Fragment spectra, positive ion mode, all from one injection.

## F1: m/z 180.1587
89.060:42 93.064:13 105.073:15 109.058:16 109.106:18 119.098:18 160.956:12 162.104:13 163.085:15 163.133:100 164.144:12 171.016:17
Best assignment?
Best ion formula, uncertain: C8H22NO3+. tR 3.0 min.

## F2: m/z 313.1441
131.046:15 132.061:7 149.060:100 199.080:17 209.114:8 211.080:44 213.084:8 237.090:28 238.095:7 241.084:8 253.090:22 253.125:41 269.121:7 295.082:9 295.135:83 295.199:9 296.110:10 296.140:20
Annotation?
Best ion formula, uncertain: C19H21O4+. This scan alone may not settle the call. tR 3.9 min.
Annotated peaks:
  295.135 C19H19O3+ (loss of H2O)
  253.125 C17H17O2+ (loss of C2H4O2)
  241.084 C15H13O3+ (loss of C4H8O)
  237.090 C16H13O2+ (loss of C3H8O2)
  149.060 C9H9O2+

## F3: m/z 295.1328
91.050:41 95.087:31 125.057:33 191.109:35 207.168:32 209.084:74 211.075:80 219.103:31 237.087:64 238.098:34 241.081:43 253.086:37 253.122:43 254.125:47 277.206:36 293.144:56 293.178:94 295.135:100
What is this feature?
Best ion formula, uncertain: C19H19O3+. This scan alone may not settle the call. Some main peaks are unassigned, so the spectrum may be mixed. tR 3.9 min.

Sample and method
Sample origin: Homo sapiens
MS platform: maXis
Method: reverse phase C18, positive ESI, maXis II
Material: skin swab
Treatment: decomposition of donor body outdoors
Clinical group: deceased
Extract: 80% methanol
Project: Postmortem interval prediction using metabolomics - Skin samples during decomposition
